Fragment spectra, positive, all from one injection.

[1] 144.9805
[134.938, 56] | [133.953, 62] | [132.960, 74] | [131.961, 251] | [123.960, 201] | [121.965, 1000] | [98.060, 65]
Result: Reads as inorganic or metal-containing ion. (p = 0.80). RT = 491 s

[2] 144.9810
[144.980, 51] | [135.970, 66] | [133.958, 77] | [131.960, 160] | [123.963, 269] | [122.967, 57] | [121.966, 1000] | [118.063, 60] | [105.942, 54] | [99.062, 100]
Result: Reads as inorganic or metal-containing ion. (p = 0.80). RT = 492 s

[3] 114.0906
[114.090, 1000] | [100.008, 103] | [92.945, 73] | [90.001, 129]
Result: Tentative composition C6H12NO+. A better scan would help confirm this. RT = 494 s

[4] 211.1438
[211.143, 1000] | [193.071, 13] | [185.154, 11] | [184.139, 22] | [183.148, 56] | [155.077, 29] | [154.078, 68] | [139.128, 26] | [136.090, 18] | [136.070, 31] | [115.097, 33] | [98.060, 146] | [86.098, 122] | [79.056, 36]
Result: The ion is C11H19N2O2+. RT = 494 s

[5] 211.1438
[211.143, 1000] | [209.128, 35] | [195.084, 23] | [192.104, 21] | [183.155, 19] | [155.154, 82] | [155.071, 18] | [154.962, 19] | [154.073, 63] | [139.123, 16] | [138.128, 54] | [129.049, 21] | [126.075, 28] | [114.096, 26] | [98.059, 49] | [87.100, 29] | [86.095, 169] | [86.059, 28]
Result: Tentative composition C11H19N2O2+. (p = 0.80). RT = 495 s.
Chance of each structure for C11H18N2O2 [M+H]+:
- Cyclo(proline-leucine), CC(C)CC1NC(=O)C2CCCN2C1=O (8%)
- CCCCC1NC(=O)C2CCCN2C1=O (5%)
- other (87%)
Peak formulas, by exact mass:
- 211.143: C11H19N2O2+ precursor
- 155.154: C9H19N2+
- 154.073: C7H10N2O2+•
- 139.123: C8H15N2+
- 138.128: C9H16N+
- 98.059: C5H8NO+
- 86.095: C5H12N+
- 86.059: C4H8NO+

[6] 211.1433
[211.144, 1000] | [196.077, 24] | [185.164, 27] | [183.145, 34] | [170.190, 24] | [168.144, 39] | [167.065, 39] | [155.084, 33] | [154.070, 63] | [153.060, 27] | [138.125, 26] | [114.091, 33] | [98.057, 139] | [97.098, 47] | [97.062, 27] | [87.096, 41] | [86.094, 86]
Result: The ion is C11H19N2O2+. RT = 498 s

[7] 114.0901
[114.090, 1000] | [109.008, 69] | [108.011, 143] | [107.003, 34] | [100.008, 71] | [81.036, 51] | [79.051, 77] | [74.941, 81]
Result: Tentative composition C6H12NO+. RT = 500 s

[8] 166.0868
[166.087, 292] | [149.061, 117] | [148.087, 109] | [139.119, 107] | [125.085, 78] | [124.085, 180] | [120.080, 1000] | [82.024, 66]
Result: Precursor loses CH2O2 to 120.080. Fragments with one fitting formula: 120.080 C8H10N+. Possible markers: 120.080 (phenylalanine immonium). RT = 502 s

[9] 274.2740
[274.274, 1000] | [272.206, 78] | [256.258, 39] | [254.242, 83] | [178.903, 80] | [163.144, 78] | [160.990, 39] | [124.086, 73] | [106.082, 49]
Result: Tentative composition C16H36NO2+. A better scan would help confirm this. RT = 509 s

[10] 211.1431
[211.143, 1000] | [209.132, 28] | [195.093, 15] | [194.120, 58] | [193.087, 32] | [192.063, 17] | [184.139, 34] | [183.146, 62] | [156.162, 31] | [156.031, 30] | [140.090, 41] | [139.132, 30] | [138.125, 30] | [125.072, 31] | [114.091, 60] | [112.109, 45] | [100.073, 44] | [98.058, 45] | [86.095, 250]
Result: Tentative composition C11H19N2O2+. RT = 512 s

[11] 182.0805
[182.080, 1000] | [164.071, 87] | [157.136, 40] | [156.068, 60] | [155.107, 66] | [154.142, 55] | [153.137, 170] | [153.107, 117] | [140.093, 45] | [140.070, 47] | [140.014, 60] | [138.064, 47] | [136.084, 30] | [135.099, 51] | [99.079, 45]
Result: Tentative composition C9H12NO3+. A better scan would help confirm this. RT = 520 s

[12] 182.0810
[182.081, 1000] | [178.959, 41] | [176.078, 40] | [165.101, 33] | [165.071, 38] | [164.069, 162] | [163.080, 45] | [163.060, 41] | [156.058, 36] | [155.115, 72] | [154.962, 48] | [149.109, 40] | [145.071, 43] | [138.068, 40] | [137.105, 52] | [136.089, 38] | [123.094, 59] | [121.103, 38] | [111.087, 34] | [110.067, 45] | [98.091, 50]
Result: Tentative composition C9H12NO3+. A better scan would help confirm this. RT = 521 s

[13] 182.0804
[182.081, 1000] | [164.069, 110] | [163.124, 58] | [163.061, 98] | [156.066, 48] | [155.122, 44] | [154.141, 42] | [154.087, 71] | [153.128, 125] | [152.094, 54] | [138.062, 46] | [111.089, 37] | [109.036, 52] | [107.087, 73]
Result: The ion is C9H12NO3+. A better scan would help confirm this. RT = 522 s

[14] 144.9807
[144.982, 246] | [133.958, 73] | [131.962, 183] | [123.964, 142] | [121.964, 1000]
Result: Reads as inorganic or metal-containing ion. (p = 0.80). RT = 524 s

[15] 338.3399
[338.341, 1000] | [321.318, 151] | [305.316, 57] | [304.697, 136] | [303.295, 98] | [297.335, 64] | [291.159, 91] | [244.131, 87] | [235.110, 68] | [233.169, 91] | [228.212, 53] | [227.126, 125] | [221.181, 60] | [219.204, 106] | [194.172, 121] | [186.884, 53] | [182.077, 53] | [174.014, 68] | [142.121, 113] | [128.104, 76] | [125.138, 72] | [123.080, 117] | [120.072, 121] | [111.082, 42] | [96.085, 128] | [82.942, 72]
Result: Tentative composition C22H44NO+. A better scan would help confirm this. RT = 525 s

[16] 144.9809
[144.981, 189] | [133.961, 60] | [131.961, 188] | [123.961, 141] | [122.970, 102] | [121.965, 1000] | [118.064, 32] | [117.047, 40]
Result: Reads as inorganic or metal-containing ion. (p = 0.80). RT = 525 s

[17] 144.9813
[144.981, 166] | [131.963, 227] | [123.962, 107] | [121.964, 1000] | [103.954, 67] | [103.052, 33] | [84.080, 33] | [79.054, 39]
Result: Reads as inorganic or metal-containing ion. (p = 0.80). RT = 526 s

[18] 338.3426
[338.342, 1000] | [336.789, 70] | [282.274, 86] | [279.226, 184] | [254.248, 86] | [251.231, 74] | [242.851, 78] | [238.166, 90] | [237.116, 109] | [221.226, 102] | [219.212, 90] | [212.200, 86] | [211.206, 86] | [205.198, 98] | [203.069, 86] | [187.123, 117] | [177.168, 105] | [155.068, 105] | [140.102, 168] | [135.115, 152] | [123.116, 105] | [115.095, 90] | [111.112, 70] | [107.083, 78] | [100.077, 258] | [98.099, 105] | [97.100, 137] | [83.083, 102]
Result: Fragments with one fitting formula: 123.116 C9H15+, 97.100 C7H13+. RT = 530 s

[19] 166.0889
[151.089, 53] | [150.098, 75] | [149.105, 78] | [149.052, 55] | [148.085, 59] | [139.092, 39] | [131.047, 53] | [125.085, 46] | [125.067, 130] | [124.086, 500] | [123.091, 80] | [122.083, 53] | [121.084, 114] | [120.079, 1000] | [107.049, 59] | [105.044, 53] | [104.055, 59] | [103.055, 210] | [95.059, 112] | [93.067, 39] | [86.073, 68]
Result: No annotation. RT = 533 s

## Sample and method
Mass spectrometer: maXis 4G
Study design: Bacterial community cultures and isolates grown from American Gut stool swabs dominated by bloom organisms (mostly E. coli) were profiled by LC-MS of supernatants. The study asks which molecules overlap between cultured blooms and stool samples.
Run details: run type: blank
Dataset: AMG Bloom Attack
Keywords: bacteria, cultures, bloom
Repository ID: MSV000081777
